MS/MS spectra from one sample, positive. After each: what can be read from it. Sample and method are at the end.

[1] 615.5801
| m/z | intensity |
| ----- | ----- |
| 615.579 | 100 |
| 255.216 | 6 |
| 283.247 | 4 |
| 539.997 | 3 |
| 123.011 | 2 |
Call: Ion formula probably C38H76N2NaO2+. A better scan would help confirm this. Elutes at 9.0 min.

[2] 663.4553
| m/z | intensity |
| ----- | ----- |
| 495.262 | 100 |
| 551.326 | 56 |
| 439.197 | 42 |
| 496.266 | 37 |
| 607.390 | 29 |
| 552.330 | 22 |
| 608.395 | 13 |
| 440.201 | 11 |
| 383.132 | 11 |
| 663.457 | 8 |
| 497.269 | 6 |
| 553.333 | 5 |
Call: The ion is C42H64O4P+. A better scan would help confirm this. Elutes at 8.4 min.

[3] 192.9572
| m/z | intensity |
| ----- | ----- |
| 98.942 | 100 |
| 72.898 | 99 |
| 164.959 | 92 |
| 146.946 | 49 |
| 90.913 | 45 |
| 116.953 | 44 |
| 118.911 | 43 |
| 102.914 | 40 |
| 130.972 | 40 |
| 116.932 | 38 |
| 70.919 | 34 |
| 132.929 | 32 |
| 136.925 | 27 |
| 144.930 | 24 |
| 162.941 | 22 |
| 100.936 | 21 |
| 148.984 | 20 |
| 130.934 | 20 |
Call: Likely inorganic or metal-containing ion. Confidence 0.80. Elutes at 9.5 min.

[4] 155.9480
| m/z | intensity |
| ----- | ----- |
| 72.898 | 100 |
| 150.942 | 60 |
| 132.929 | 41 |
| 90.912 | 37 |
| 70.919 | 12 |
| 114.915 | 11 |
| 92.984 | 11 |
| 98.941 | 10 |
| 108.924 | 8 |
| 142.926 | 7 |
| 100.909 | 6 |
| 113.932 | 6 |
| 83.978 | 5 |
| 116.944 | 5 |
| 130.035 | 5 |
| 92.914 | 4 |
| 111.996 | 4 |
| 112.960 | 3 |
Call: Likely inorganic or metal-containing ion. Confidence 0.80. Elutes at 9.5 min.

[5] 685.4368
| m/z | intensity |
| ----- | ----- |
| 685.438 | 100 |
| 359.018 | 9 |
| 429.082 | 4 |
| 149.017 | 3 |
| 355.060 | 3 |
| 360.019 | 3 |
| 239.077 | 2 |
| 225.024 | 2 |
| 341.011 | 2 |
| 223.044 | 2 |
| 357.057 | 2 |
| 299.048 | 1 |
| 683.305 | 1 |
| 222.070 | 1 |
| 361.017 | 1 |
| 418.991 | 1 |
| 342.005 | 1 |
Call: The ion is C42H63NaO4P+. This ion alone may not settle the call. Elutes at 8.9 min.

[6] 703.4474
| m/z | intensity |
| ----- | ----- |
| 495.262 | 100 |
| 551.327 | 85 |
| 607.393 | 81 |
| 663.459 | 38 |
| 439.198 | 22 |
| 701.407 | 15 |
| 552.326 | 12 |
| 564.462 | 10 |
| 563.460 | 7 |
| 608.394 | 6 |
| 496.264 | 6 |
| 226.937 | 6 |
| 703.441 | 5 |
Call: Ion formula probably C42H65NaO5P+. Elutes at 8.5 min.

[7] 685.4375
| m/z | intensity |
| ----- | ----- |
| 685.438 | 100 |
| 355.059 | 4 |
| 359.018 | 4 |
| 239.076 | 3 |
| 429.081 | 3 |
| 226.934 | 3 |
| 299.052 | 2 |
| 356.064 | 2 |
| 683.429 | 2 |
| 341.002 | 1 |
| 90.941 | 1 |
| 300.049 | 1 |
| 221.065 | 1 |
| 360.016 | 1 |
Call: Ion formula probably C42H63NaO4P+. This ion alone may not settle the call. Elutes at 8.9 min.

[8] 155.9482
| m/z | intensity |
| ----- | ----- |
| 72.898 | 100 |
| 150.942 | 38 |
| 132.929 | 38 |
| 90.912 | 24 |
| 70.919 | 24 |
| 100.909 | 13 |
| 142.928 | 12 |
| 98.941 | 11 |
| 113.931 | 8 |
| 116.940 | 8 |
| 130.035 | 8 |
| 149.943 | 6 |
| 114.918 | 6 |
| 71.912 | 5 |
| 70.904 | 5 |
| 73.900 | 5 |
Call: Likely inorganic or metal-containing ion. Confidence 0.80. Elutes at 9.5 min.

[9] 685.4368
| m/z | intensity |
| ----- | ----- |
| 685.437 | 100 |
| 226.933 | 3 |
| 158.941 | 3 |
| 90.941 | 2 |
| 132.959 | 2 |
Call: Ion formula probably C42H63NaO4P+. This ion alone may not settle the call. Elutes at 9.0 min.

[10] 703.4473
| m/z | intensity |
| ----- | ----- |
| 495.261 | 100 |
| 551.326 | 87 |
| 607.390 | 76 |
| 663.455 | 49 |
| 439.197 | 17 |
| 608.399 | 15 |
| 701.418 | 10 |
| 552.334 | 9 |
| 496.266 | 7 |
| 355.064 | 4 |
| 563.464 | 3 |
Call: Ion formula probably C42H65NaO5P+. Confidence 0.87. Elutes at 8.5 min.
Annotated peaks: 551.326 C32H49NaO4P+; 608.399 C38H57O4P+•; 663.455 C42H64O4P+ loss of HNaO

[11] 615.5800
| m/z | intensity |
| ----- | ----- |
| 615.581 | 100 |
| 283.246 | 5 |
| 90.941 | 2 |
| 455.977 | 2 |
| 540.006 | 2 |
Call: Likely inorganic or metal-containing ion. A better scan would help confirm this. Confidence 0.78. Elutes at 8.9 min.

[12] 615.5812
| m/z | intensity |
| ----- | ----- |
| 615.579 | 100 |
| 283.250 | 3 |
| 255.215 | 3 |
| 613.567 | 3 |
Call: Ion formula probably C38H76N2NaO2+. A better scan would help confirm this. Elutes at 8.9 min.

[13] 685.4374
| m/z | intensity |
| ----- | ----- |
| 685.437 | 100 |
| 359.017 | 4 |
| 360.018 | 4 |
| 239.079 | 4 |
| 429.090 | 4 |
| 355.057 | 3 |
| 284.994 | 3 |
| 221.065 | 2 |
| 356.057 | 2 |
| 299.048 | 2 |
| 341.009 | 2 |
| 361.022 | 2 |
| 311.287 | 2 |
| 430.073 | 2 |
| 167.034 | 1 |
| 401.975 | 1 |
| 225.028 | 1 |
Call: The ion is C42H63NaO4P+. This ion alone may not settle the call. Elutes at 8.9 min.

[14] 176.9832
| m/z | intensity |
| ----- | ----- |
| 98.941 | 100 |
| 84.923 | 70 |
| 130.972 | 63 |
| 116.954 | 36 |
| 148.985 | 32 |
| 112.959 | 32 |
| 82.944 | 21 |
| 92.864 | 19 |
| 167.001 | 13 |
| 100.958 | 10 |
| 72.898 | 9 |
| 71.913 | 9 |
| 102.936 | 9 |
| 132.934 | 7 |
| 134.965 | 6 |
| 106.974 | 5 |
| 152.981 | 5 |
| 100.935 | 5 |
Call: Likely inorganic or metal-containing ion. Confidence 0.80. Elutes at 9.5 min.

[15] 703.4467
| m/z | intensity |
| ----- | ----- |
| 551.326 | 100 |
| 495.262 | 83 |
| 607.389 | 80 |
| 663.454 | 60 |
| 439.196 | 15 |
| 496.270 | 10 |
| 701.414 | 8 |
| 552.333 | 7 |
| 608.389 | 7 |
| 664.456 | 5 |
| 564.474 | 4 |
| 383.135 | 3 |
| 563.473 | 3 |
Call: Ion formula probably C42H65NaO5P+. Confidence 0.87. Elutes at 8.5 min.
Annotated peaks: 495.262 C28H41NaO4P+; 551.326 C32H49NaO4P+; 663.454 C42H64O4P+ loss of HNaO

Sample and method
Organism or sample type: Bacillus sp.
Acquired on: impact HD
Preparation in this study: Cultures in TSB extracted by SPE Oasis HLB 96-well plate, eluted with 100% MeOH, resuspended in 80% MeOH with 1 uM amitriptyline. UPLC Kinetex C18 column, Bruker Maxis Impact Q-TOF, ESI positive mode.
Material: culture extract of skin isolate
Medium: TSB
Setting: human skin isolate
Extract: SPE HLB, 100% MeOH elution
Title: Human Skin Microbiome Isolates
